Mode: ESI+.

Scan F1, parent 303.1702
72.080;19% <C4H10N+>, 88.020;21%, 123.116;5% <C9H15+>, 125.987;20%, 128.001;17%, 134.096;100% <C9H12N+>, 202.962;16%
Annotation?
Likely formula C17H24N2O4 ([M+H-H2O]+, ion C17H23N2O3+). This scan alone may not settle the call. Observed at 8.7 min.
Structure candidates for C17H24N2O4 [M+H-H2O]+, most likely first: CC(=O)NC(C(=O)N(C)C(Cc1ccccc1)C(=O)O)C(C)C (in silico) 17%; other 83%

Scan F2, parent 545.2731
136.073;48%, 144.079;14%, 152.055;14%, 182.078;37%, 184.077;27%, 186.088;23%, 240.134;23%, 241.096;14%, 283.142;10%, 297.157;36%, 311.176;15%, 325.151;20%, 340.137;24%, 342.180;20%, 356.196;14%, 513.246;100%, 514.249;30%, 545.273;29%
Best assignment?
Losses from the precursor: CH4O to 513.246. Low-mass fragments fit 144.079 C10H10N+. Formula: undetermined. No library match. Observed at 8.5 min.

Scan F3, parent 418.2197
57.032;37%, 71.048;18% <C4H7O+>, 83.048;63% <C5H7O+>, 91.054;11% <C7H7+>, 93.069;88%, 95.084;16% <C7H11+>, 105.069;17% <C8H9+>, 119.084;8%, 140.032;100% <C4H7NNaO3+>, 145.062;14% <C8H10NaO+>, 145.100;33% <C11H13+>, 147.116;7% <C11H15+>, 173.133;19% <C13H17+>, 175.112;22% <C12H15O+>, 188.117;28%, 189.127;9% <C13H17O+>, 234.023;7%, 301.174;36%
Identity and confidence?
Likely formula C21H33NO6 ([M+Na]+, ion C21H33NNaO6+). Likely class: Carboxylic acids and derivatives. This scan alone may not settle the call. Observed at 8.5 min.

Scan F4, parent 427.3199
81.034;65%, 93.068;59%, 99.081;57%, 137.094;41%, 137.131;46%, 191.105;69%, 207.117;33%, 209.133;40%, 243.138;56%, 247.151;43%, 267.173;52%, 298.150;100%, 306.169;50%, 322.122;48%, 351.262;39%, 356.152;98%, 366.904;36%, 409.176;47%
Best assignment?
Tentative composition C28H43O3+. Some main peaks are unassigned, so the spectrum may be mixed. Observed at 8.6 min.

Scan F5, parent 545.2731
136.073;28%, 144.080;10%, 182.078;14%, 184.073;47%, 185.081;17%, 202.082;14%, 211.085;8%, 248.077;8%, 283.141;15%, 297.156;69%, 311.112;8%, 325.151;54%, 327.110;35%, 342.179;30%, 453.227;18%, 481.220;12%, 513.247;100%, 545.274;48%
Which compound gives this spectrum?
Losses from the precursor: CH4O to 513.247. Low-mass fragments fit 144.080 C10H10N+. Formula: undetermined. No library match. Observed at 8.9 min.

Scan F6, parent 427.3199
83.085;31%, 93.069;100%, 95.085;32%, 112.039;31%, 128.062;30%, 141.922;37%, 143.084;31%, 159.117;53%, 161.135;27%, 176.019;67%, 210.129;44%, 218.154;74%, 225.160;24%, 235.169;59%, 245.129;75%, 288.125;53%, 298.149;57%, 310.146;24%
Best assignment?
Tentative composition C28H43O3+. Some main peaks are unassigned, so the spectrum may be mixed. Observed at 8.6 min.

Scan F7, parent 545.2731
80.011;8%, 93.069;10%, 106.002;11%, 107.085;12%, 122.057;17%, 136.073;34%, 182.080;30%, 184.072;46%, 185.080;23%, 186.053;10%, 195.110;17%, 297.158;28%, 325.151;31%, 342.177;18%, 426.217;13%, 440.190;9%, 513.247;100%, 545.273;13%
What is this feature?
Losses from the precursor: CH4O to 513.247. Low-mass fragments fit 107.085 C8H11+, 93.069 C7H9+. Formula: undetermined. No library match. Observed at 8.6 min.

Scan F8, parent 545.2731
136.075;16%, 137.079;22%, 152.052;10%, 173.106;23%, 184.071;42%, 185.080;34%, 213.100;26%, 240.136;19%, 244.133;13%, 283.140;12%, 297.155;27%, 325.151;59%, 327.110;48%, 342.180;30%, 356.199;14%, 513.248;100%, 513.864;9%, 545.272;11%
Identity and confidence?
Losses from the precursor: CH4O to 513.248. Low-mass fragments fit 173.106 C11H13N2+. Formula: undetermined. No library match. Observed at 8.7 min.

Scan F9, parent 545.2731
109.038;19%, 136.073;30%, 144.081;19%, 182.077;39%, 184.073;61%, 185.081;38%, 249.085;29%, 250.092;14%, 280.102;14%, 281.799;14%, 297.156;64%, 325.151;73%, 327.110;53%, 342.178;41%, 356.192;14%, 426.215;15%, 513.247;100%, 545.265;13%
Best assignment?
Losses from the precursor: CH4O to 513.247. Low-mass fragments fit 144.081 C10H10N+. Formula: undetermined. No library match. Observed at 8.6 min.

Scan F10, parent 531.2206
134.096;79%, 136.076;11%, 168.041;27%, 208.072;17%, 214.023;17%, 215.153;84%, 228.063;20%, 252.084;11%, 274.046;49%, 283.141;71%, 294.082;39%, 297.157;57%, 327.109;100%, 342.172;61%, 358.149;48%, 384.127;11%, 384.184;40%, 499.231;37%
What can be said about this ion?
Low-mass fragments fit 136.076 C8H10NO+, 134.096 C9H12N+. Formula: undetermined. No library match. Observed at 8.6 min.

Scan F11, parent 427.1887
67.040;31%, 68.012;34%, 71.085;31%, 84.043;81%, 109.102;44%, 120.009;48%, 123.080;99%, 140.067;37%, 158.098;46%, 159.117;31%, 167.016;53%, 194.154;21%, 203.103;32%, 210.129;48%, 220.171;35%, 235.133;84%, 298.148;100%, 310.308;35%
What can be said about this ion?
Losses from the precursor: C5H7NO3 to 298.148. Low-mass fragments fit 159.117 C12H15+, 109.102 C8H13+, 84.043 C4H6NO+, 71.085 C5H11+. Often a marker: 84.043 (glutamate or glutamine fragment); isomers are possible. Formula: undetermined. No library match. Observed at 8.6 min.

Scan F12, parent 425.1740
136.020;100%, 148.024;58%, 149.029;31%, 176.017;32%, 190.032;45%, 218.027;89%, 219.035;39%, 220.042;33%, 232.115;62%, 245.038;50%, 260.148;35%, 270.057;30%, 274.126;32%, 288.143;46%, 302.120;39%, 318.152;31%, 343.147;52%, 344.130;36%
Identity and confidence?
Tentative composition C28H25O4+. This scan alone may not settle the call. Some main peaks are unassigned, so the spectrum may be mixed. Observed at 8.5 min.

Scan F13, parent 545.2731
136.073;34% <C6H11NNaO+>, 184.073;26% <C10H11NNaO+>, 185.081;27%, 195.110;12% <C8H16N2NaO2+>, 221.070;11% <C14H9N2O+>, 235.104;14%, 240.134;18%, 244.133;15% <C15H18NO2+>, 277.085;10% <C18H13O3+>, 297.156;65%, 325.152;52%, 327.110;29% <C19H16N2NaO2+>, 342.177;37% <C17H25N3NaO3+>, 414.218;13%, 453.226;21%, 481.218;12%, 513.246;100% <C28H34N4NaO4+>, 545.269;13% <precursor>
Identity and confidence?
Tentative composition C29H38N4NaO5+. Observed at 8.5 min.

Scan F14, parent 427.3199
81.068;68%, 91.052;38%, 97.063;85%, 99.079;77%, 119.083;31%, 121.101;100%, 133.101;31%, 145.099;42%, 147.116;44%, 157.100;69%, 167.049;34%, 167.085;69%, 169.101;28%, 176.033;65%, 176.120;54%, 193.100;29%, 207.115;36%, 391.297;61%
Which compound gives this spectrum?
Tentative composition C28H43O3+. Observed at 8.5 min.

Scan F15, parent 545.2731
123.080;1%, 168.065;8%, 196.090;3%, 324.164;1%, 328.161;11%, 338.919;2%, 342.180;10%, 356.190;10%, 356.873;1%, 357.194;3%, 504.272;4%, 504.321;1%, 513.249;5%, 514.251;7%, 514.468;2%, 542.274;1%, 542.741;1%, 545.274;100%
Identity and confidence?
Losses from the precursor: CH4O to 513.249. Low-mass fragments fit 168.065 C8H10NO3+, 123.080 C8H11O+. Formula: undetermined. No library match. Observed at 8.7 min.

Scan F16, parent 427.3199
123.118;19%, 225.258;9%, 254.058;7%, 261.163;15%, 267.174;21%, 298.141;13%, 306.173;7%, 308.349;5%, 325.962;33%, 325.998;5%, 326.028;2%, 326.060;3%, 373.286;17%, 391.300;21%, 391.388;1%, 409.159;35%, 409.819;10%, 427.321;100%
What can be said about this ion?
Tentative composition C28H43O3+. This scan alone may not settle the call. Observed at 8.6 min.

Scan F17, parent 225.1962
61.039;31%, 79.053;11% <C6H7+>, 83.085;18% <C6H11+>, 98.962;9%, 100.110;57%, 143.118;35% <C7H15N2O+>, 143.139;3%, 193.130;6%, 225.196;100% <precursor>
Annotation?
C13H24N2O, seen as [M+H]+; assigned to Dicyclohexylurea, O=C(NC1CCCCC1)NC1CCCCC1. Likely class: Organic carbonic acids and derivatives. Observed at 8.5 min.
Structure candidates for C13H24N2O [M+H]+, most likely first: Dicyclohexylurea, O=C(NC1CCCCC1)NC1CCCCC1 97%; other 3%

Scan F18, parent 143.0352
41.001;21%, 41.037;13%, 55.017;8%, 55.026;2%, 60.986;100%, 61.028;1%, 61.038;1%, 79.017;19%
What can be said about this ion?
Low-mass fragments fit 79.017 C5H3O+, 55.017 C3H3O+. Formula: undetermined. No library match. Observed at 8.7 min.

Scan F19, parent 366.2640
43.053;48%, 45.033;77% <C2H5O+>, 55.054;57% <C4H7+>, 57.069;35% <C4H9+>, 58.064;62% <C3H8N+>, 69.069;24% <C5H9+>, 71.048;25% <C4H7O+>, 79.054;82% <C6H7+>, 83.049;99% <C5H7O+>, 91.054;74% <C7H7+>, 93.070;65% <C7H9+>, 99.079;24%, 105.070;72% <C8H9+>, 107.085;100% <C8H11+>, 119.084;25%, 121.064;67% <C8H9O+>, 159.119;23%, 170.114;26%
Identity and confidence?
Likely formula C21H35NO4 ([M+H]+, ion C21H36NO4+). Observed at 8.5 min.
Structure candidates for C21H35NO4 [M+H]+, most likely first: CCCC=CC=CC=C(C)C1OCC(C)C(OC)C1OC(=O)CN(C)C 11%; other 89%

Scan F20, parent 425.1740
111.081;2%, 160.033;2%, 182.081;6%, 283.059;2%, 324.128;5%, 362.169;2%, 389.154;10% <C28H21O2+>, 407.163;100% <C28H23O3+>, 407.221;2%, 407.276;1%, 407.494;2%, 407.681;1%, 407.907;2%, 408.044;4%, 408.165;7%, 425.174;29% <precursor>
Which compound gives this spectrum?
Tentative composition C28H25O4+. This scan alone may not settle the call. Observed at 8.6 min.
Structure candidates for C28H24O4 [M+H]+, most likely first: 4-[1-(3-carboxypropyl)perylen-2-yl]butanoic acid, O=C(O)CCCc1cc2cccc3c4cccc5cccc(c(c1CCCC(=O)O)c23)c54 18%; O=C(O)c1cc2c(cc1C(=O)O)Cc1cc3c(cc1C2)Cc1cc2c(cc1C3)CCCC2 5%; other 77%

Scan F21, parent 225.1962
41.038;11% <C3H5+>, 55.054;70% <C4H7+>, 55.082;2%, 61.039;100%, 61.082;3%, 83.083;4%, 91.054;6% <C7H7+>, 121.060;3%, 143.118;4%
Identity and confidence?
Likely Dicyclohexylurea, O=C(NC1CCCCC1)NC1CCCCC1 (C13H24N2O, [M+H]+). Observed at 8.5 min.
Structure candidates for C13H24N2O [M+H]+, most likely first: Dicyclohexylurea, O=C(NC1CCCCC1)NC1CCCCC1 83%; other 17%

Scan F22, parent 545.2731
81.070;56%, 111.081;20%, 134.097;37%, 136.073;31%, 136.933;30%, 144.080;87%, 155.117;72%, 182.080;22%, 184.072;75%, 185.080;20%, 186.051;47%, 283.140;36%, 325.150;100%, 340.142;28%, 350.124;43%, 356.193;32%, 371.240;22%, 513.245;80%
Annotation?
Losses from the precursor: CH4O to 513.245. Low-mass fragments fit 144.080 C10H10N+, 134.097 C9H12N+, 111.081 C7H11O+, 81.070 C6H9+. Formula: undetermined. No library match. Observed at 8.7 min.

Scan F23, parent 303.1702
56.965;14%, 114.091;10% <C6H12NO+>, 124.006;1%, 134.096;100% <C9H12N+>, 134.150;2%, 303.168;13% <precursor>
Best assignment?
Tentative composition C17H23N2O3+. Observed at 8.7 min.

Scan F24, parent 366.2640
45.032;13%, 55.053;18% <C4H7+>, 57.069;40% <C4H9+>, 73.064;23% <C4H9O+>, 79.054;16% <C6H7+>, 83.049;54% <C5H7O+>, 85.063;16%, 93.069;24% <C7H9+>, 103.074;24% <C5H11O2+>, 107.085;55% <C8H11+>, 115.075;100% <C6H11O2+>, 149.096;21% <C10H13O+>, 149.132;52% <C11H17+>, 155.106;13% <C9H15O2+>, 170.117;31% <C9H16NO2+>, 173.132;25% <C13H17+>, 231.175;21% <C16H23O+>, 263.200;19% <C17H27O2+>
Which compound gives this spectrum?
[M+H]+ of C21H35NO4; a weak lead is CCCC=CC=CC=C(C)C1OCC(C)C(OC)C1OC(=O)CN(C)C or something close to it. Observed at 8.5 min.
Structure candidates for C21H35NO4 [M+H]+, most likely first: CCCC=CC=CC=C(C)C1OCC(C)C(OC)C1OC(=O)CN(C)C 40%; other 60%

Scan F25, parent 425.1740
124.019;1%, 184.953;1%, 306.114;1%, 328.141;1%, 346.146;3%, 352.138;2%, 361.156;4%, 364.154;3%, 389.153;16% <C28H21O2+>, 390.133;3%, 407.123;1%, 407.163;100% <C28H23O3+>, 407.268;1%, 408.166;3%, 425.174;39% <precursor>
Best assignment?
Tentative composition C28H25O4+. This scan alone may not settle the call. Observed at 8.5 min.
Structure candidates for C28H24O4 [M+H]+, most likely first: 4-[1-(3-carboxypropyl)perylen-2-yl]butanoic acid, O=C(O)CCCc1cc2cccc3c4cccc5cccc(c(c1CCCC(=O)O)c23)c54 18%; O=C(O)c1cc2c(cc1C(=O)O)Cc1cc3c(cc1C2)Cc1cc2c(cc1C3)CCCC2 5%; other 77%

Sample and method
Organism: Aspergillus section Flavi
Acquired on: Agilent Quadrupole Time-of-Flight LC/MS
Medium: Czapek yeast agar (CYA)
Time: 7 days
Material: agar culture plugs
Extract: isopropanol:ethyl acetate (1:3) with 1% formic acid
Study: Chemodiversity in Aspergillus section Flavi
